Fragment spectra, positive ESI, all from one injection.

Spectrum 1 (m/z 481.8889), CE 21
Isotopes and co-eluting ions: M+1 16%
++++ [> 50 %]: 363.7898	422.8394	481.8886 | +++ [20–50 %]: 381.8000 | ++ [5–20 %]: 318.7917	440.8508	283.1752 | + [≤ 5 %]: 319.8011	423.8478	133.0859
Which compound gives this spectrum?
Reads as inorganic or metal-containing ion. (p = 0.80). Observed at 21.3 min.

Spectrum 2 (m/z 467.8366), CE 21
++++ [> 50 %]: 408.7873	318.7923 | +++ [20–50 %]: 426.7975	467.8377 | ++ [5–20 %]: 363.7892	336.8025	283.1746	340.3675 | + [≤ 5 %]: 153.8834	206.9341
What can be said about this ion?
Reads as inorganic or metal-containing ion. (p = 0.80). Observed at 21.3 min.

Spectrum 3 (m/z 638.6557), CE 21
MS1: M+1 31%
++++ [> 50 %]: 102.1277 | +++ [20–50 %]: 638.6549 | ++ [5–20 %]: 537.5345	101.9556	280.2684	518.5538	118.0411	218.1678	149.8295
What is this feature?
Ranked ion formulas (unconfirmed): C40H84N3O2+, score 0.36. Observed at 21.3 min.

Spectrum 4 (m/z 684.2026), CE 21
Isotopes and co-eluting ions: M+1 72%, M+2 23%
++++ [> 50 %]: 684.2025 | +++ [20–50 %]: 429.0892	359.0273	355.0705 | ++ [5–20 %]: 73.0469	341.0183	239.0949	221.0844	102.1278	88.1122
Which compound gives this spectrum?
Reads as siloxane background ion. (p = 0.95). Observed at 21.2 min.

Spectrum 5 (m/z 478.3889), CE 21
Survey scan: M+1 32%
++++ [> 50 %]: 88.1120 [C5H14N+] | ++ [5–20 %]: 478.3894 [C29H52NO4+ (precursor)] | + [≤ 5 %]: 71.0856 [C5H11+]
Best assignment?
Tentative composition C29H52NO4+. (p = 0.86). Observed at 21.3 min.

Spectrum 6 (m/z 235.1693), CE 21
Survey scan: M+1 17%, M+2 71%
++++ [> 50 %]: 235.1691 [C15H23O2+ (precursor)] | + [≤ 5 %]: 179.1065 [C11H15O2+ (loss of C4H8)]	57.0699 [C4H9+]	90.9908	93.0004	58.8894
What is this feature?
Ion C15H23O2+, likely [M+H]+ of C15H22O2; structure open. (p = 0.73). Observed at 21.2 min.
Chance of each structure for C15H22O2 [M+H]+: 3,5-Di-tert-butylsalicylaldehyde, CC(C)(C)c1cc(C=O)c(O)c(C(C)(C)C)c1: 0.28; 3,5-Ditert-butyl-4-hydroxybenzaldehyde, CC(C)(C)c1cc(C=O)cc(C(C)(C)C)c1O: 0.10; something else: 0.62

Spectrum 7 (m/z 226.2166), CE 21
++++ [> 50 %]: 226.2166 [C14H28NO+ (precursor)] | ++ [5–20 %]: 126.1276 [C8H16N+]	166.1597 [C11H20N+ (loss of C3H8O)]	184.1704 [C11H22NO+ (loss of C3H6)] | + [≤ 5 %]: 103.1310	154.1591 [C10H20N+ (loss of C4H8O)]	86.0964 [C5H12N+]	100.1122 [C6H14N+]	196.9008	56.9695
What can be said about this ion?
Tentative composition C14H28NO+. (p = 0.84). Observed at 21.3 min.

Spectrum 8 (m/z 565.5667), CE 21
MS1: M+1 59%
++++ [> 50 %]: 565.5665 [C36H73N2O2+ (precursor)] | +++ [20–50 %]: 282.2791 [C18H36NO+]	310.3104 [C20H40NO+]	327.3369 [C20H43N2O+]	299.3055 [C18H39N2O+] | ++ [5–20 %]: 281.2951 [C18H37N2+]	309.3269 [C20H41N2+] | + [≤ 5 %]: 323.6911	349.2505	510.7473
Best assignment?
[M+H]+ of C36H72N2O2; probably N-[2-(hexadecanoylamino)ethyl]octadecanamide, CCCCCCCCCCCCCCCCCC(=O)NCCNC(=O)CCCCCCCCCCCCCCC or a near isomer. (p = 0.72). Observed at 21.2 min.
Chance of each structure for C36H72N2O2 [M+H]+: N-[2-(hexadecanoylamino)ethyl]octadecanamide, CCCCCCCCCCCCCCCCCC(=O)NCCNC(=O)CCCCCCCCCCCCCCC: 0.72; something else: 0.28

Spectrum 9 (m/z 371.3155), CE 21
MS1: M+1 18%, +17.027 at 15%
++++ [> 50 %]: 129.0546 [C6H9O3+] | +++ [20–50 %]: 147.0652 [C6H11O4+]	355.0697	111.0442 [C6H7O2+]	371.3162 [C22H43O4+ (precursor)]	285.0101	259.1910 [C14H27O4+ (piece *OC(=O)CCCCC(=O)OCC(CC)CCCC)] | ++ [5–20 %]: 73.0470	65.0229 [CH5O3+]	89.0598
Annotation?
Likely Di(2-ethylhexyl) adipate, CCCCC(CC)COC(=O)CCCCC(=O)OCC(CC)CCCC (C22H42O4, [M+H]+). This scan alone may not settle the call. (p = 0.84). Observed at 21.2 min.
Chance of each structure for C22H42O4 [M+H]+: Di(2-ethylhexyl) adipate, CCCCC(CC)COC(=O)CCCCC(=O)OCC(CC)CCCC: 0.84; Dioctyl adipate, CCCCCCCCOC(=O)CCCCC(=O)OCCCCCCCC: 0.03; something else: 0.13

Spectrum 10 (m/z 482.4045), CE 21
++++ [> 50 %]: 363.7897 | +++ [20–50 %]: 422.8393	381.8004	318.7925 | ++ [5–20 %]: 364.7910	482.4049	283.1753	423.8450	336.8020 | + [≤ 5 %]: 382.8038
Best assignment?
Tentative composition C25H56NO7+. This spectrum alone may not be enough to confirm it. Some main peaks are unassigned, so the spectrum may be mixed. The spectrum may be mixed. Observed at 21.2 min.

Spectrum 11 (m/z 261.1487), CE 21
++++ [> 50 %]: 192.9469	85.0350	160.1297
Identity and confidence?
Tentative composition C16H21O3+. This scan alone may not settle the call. Observed at 21.3 min.

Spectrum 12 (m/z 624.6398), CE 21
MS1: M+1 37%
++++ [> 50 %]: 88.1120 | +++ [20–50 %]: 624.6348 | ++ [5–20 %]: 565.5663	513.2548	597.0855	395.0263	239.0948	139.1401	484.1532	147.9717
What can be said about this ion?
Ranked ion formulas (unconfirmed): C39H82N3O2+, score 0.12. Observed at 21.3 min.

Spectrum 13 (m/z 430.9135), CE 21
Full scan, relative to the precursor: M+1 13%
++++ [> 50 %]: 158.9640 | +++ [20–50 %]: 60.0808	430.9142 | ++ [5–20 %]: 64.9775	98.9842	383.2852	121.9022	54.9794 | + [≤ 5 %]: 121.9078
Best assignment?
Reads as inorganic or metal-containing ion. This scan alone may not settle the call. (p = 0.78). Observed at 21.2 min.

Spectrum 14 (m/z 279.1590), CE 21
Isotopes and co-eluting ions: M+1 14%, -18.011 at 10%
++++ [> 50 %]: 149.0232 [C8H5O3+] | +++ [20–50 %]: 167.0338 [C8H7O4+] | ++ [5–20 %]: 71.0855 [C5H11+]	279.1584 [C16H23O4+ (precursor)]	57.0699 [C4H9+]
Identity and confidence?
Tentatively MEHP, CCCCC(CC)COC(=O)c1ccccc1C(=O)O (C16H22O4, [M+H]+). (p = 0.67). Observed at 21.2 min.
Chance of each structure for C16H22O4 [M+H]+: MEHP, CCCCC(CC)COC(=O)c1ccccc1C(=O)O: 0.67; Octyl hydrogen phthalate, CCCCCCCCOC(=O)c1ccccc1C(=O)O: 0.04; something else: 0.29

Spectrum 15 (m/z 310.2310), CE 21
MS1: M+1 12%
++++ [> 50 %]: 310.2312 [C17H32N3S+ (precursor)] | +++ [20–50 %]: 207.1856 [C13H23N2+]	125.1072 [C7H13N2+] | + [≤ 5 %]: 90.9766
Annotation?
Tentative composition C17H32N3S+. (p = 0.56). Observed at 21.2 min.
Chance of each structure for C17H31N3S [M+H]+: N,N'-dicyclohexylthiomorpholine-4-carboximidamide, C1CCC(N=C(NC2CCCCC2)N2CCSCC2)CC1: 0.46; something else: 0.54

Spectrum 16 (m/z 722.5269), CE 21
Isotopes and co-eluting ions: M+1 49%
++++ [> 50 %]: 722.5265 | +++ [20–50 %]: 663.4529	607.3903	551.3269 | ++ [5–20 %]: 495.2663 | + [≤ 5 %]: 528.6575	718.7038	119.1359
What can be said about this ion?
Ranked ion formulas (unconfirmed): C45H73NO4P+, score 0.38. Precursor loses C3H9N to 663.4529. Observed at 21.3 min.

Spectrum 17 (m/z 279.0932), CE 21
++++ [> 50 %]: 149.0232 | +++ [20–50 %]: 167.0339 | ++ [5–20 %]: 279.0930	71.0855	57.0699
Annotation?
Not annotated. The spectrum may be mixed. Observed at 21.3 min.

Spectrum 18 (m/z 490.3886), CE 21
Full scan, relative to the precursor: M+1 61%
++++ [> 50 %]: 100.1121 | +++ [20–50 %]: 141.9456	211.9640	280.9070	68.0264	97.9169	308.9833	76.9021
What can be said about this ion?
Tentative composition C30H52NO4+. This scan alone may not settle the call. Some main peaks are unassigned, so the spectrum may be mixed. Observed at 21.2 min.

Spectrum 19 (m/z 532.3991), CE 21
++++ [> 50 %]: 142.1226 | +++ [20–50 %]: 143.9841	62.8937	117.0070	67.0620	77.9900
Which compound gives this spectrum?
Tentative composition C32H54NO5+. This scan alone may not settle the call. The spectrum may be mixed. Observed at 21.3 min.

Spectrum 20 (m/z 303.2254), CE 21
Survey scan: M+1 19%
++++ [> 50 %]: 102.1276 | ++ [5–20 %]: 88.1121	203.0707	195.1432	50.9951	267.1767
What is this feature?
No annotation. Observed at 21.2 min.

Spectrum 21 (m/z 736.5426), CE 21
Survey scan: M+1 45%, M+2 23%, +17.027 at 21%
++++ [> 50 %]: 736.5421 [C51H71NNaO+ (precursor)] | ++ [5–20 %]: 663.4527 [C47H60NaO+ (loss of C4H11N)]	607.3915 [C43H52NaO+]	551.3303	495.2653 [C35H36NaO+] | + [≤ 5 %]: 470.5475	545.1248	199.9514	425.7194
Which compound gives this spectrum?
Tentative composition C51H71NNaO+. This scan alone may not settle the call. (p = 0.87). Observed at 21.3 min.

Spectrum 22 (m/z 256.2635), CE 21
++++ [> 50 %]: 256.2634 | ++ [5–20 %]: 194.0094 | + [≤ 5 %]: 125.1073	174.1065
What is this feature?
Composition C16H34NO+; not identified further. Possibly formed in the source. The spectrum may be mixed. Observed at 21.2 min.

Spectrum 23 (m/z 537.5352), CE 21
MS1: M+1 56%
++++ [> 50 %]: 537.5349 [C34H69N2O2+ (precursor)]	282.2789 [C18H36NO+]	299.3058 [C18H39N2O+] | +++ [20–50 %]: 281.2951 [C18H37N2+] | + [≤ 5 %]: 519.5222	485.8461	318.7773	453.1652
Best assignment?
Tentatively N-[2-(hexadecanoylamino)ethyl]hexadecanamide, CCCCCCCCCCCCCCCC(=O)NCCNC(=O)CCCCCCCCCCCCCCC or a related isomer (C34H68N2O2, [M+H]+). (p = 0.50). Observed at 21.2 min.
Chance of each structure for C34H68N2O2 [M+H]+: N-[2-(hexadecanoylamino)ethyl]hexadecanamide, CCCCCCCCCCCCCCCC(=O)NCCNC(=O)CCCCCCCCCCCCCCC: 0.39; something else: 0.61

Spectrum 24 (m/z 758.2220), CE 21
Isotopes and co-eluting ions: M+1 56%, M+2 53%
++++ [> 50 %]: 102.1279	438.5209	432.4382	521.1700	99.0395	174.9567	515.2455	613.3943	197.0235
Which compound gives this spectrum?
Reads as siloxane background ion. This scan alone may not settle the call. (p = 0.93). Observed at 21.2 min.

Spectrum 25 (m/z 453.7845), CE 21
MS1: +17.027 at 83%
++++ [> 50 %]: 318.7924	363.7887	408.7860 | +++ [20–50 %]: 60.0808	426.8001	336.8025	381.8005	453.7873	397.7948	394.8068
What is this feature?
Reads as inorganic or metal-containing ion. (p = 0.80). Observed at 21.2 min.

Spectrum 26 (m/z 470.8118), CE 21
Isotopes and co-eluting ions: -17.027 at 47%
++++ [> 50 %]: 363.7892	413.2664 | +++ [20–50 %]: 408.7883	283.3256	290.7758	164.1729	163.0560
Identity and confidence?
Reads as inorganic or metal-containing ion. This scan alone may not settle the call. (p = 0.78). Observed at 21.3 min.

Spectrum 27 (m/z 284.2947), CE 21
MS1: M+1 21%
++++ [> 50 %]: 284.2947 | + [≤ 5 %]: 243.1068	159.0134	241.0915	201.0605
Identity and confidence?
Composition C18H38NO+; not identified further. Possibly formed in the source. Observed at 21.2 min.

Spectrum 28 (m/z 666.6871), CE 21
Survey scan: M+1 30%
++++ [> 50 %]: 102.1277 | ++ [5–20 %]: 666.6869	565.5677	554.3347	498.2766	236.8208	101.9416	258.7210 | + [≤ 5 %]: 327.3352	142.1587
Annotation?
Ranked ion formulas (unconfirmed): C42H88N3O2+, score 0.28. Observed at 21.2 min.

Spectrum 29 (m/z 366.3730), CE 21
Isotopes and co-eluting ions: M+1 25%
++++ [> 50 %]: 366.3730 [C24H48NO+ (precursor)] | ++ [5–20 %]: 284.2945 [C18H38NO+ (loss of C6H10)] | + [≤ 5 %]: 56.0408	98.9233	233.2130	54.9204	299.0154
What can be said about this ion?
Tentative composition C24H48NO+. (p = 0.85). Observed at 21.3 min.
Chance of each structure for C24H47NO [M+H]+: N-cyclohexyloctadecanamide, CCCCCCCCCCCCCCCCCC(=O)NC1CCCCC1: 0.12; something else: 0.88

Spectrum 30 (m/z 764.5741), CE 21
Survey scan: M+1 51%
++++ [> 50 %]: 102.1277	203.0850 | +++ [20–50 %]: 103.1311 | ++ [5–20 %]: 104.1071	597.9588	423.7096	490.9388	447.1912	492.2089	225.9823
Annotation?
No confident match or formula. Observed at 21.3 min.

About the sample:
Organism: Homo sapiens; human cytomegalovirus
Mass spectrometer: Thermo Orbitrap Exploris 240
Study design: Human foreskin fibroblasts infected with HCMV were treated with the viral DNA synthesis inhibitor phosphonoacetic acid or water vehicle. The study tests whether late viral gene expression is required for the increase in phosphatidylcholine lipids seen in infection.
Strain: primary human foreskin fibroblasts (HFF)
Material: cultured primary fibroblast cells
Method: positive mode, reversed phase C18
Time: 72 hours post infection
Treatment: HCMV infection with vehicle (water)
Title: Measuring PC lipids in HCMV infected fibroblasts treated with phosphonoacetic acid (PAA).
